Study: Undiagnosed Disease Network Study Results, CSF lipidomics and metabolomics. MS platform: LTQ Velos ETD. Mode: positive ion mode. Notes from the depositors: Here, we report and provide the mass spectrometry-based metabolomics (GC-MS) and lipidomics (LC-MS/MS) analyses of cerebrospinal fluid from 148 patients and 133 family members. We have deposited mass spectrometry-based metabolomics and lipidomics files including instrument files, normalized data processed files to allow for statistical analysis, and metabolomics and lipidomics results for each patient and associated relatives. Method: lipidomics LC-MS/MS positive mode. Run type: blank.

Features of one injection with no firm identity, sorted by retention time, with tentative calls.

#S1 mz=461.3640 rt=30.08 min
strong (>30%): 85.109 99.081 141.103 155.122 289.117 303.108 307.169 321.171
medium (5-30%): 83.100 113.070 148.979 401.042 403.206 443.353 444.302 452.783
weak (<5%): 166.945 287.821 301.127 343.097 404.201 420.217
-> Tentative composition C29H49O4+. This ion alone may not settle the call. Some main peaks are unassigned, so the spectrum may be mixed.

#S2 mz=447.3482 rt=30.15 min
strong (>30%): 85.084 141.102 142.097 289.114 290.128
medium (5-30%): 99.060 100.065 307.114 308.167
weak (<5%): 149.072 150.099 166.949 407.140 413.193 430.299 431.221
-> Tentative composition C28H47O4+. This scan alone may not settle the call. Some main peaks are unassigned, so the spectrum may be mixed.

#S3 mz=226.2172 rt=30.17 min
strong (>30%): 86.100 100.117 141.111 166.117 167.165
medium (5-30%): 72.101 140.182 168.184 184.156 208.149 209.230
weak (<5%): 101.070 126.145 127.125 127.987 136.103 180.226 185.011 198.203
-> Tentative composition C14H28NO+. This scan alone may not settle the call. Some main peaks are unassigned, so the spectrum may be mixed.

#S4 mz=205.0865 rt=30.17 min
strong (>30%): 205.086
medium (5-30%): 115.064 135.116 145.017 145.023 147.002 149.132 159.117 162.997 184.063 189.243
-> Composition C12H13O3+; not identified further. This scan alone may not settle the call.

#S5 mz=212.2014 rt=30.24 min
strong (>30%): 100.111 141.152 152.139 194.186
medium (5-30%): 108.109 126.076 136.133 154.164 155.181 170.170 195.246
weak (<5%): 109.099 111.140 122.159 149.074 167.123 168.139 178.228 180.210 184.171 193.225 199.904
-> Tentative composition C13H26NO+.

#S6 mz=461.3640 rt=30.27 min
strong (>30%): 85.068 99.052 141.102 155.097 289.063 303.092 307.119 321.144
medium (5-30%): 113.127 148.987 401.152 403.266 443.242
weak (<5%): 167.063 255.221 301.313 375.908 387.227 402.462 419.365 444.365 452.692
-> Tentative composition C29H49O4+. This ion alone may not settle the call. Some main peaks are unassigned, so the spectrum may be mixed.

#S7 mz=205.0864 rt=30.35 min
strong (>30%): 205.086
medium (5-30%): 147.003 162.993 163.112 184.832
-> Composition C12H13O3+; not identified further. This scan alone may not settle the call.

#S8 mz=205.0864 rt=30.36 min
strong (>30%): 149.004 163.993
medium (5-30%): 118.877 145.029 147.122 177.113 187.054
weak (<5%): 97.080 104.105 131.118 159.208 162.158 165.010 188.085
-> Tentative composition C12H13O3+. This scan alone may not settle the call. Some main peaks are unassigned, so the spectrum may be mixed.

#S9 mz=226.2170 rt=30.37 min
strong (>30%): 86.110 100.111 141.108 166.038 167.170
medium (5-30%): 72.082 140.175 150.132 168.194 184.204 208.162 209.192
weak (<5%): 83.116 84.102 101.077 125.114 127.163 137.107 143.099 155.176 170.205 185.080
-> Tentative composition C14H28NO+. This scan alone may not settle the call.

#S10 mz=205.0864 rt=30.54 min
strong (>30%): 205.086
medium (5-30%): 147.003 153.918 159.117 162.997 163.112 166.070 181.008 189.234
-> Tentative composition C12H13O3+. This scan alone may not settle the call.

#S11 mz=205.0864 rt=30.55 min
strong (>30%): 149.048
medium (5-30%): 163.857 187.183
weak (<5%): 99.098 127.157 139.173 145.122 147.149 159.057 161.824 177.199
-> Tentative composition C12H13O3+. This scan alone may not settle the call. Some main peaks are unassigned, so the spectrum may be mixed.

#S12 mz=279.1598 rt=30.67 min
strong (>30%): 149.024 [C8H5O3+]
weak (<5%): 197.815 261.993 279.156 [C16H23O4+ (precursor)]
-> C16H23O4+; most likely C16H22O4 as [M+H]+. No structure assigned. Class: Benzene and substituted derivatives. Confidence 0.79.
Ranked candidates for C16H22O4 [M+H]+: Dibutyl phthalate, CCCCOC(=O)c1ccccc1C(=O)OCCCC: 0.26; Diisobutyl phthalate, CC(C)COC(=O)c1ccccc1C(=O)OCC(C)C: 0.05; Octyl hydrogen phthalate, CCCCCCCCOC(=O)c1ccccc1C(=O)O: 0.05; none of these: 0.64

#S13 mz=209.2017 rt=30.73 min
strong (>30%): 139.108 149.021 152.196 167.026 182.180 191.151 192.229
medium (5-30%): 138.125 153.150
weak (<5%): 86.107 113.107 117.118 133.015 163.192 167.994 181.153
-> Composition C13H25N2+; not identified further. This scan alone may not settle the call.

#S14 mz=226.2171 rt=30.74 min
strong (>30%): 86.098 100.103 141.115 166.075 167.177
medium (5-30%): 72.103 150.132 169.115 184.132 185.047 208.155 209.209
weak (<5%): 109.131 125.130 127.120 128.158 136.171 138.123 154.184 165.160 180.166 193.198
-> Tentative composition C14H28NO+. This scan alone may not settle the call.

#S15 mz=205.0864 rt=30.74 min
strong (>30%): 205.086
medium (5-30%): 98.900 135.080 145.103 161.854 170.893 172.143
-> Composition C12H13O3+; not identified further. This scan alone may not settle the call.

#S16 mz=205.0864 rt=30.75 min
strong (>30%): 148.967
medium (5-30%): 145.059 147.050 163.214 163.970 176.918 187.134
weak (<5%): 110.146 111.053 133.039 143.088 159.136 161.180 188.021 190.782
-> Composition C12H13O3+; not identified further. This scan alone may not settle the call. Some main peaks are unassigned, so the spectrum may be mixed.

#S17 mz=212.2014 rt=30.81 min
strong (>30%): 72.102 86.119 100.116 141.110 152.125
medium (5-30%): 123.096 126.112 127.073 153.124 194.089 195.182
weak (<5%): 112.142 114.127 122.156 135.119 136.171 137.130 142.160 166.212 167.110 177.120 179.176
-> Tentative composition C13H26NO+. This scan alone may not settle the call. Some main peaks are unassigned, so the spectrum may be mixed.

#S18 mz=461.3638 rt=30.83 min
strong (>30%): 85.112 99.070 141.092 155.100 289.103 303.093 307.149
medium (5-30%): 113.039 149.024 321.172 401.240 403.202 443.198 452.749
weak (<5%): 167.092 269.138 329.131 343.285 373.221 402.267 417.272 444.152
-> Tentative composition C29H49O4+. This ion alone may not settle the call. Some main peaks are unassigned, so the spectrum may be mixed.

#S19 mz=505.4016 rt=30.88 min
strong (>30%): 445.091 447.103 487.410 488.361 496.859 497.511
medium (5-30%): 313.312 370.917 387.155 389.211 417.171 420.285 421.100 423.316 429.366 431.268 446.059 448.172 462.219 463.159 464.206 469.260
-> Tentative composition C30H53N2O4+. This scan alone may not settle the call.

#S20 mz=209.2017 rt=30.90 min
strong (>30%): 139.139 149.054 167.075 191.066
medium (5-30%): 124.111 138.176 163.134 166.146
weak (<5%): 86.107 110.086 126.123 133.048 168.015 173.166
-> Composition C13H25N2+; not identified further. This scan alone may not settle the call.

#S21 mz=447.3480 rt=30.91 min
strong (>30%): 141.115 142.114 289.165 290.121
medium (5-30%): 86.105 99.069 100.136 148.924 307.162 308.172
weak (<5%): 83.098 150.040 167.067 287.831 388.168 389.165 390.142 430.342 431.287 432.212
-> Tentative composition C28H47O4+. This scan alone may not settle the call. Some main peaks are unassigned, so the spectrum may be mixed.

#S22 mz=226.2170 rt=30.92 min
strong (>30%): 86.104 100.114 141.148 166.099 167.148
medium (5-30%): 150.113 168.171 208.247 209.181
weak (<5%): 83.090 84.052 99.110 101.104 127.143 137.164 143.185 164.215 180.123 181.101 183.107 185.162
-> Tentative composition C14H28NO+. This scan alone may not settle the call. Some main peaks are unassigned, so the spectrum may be mixed.
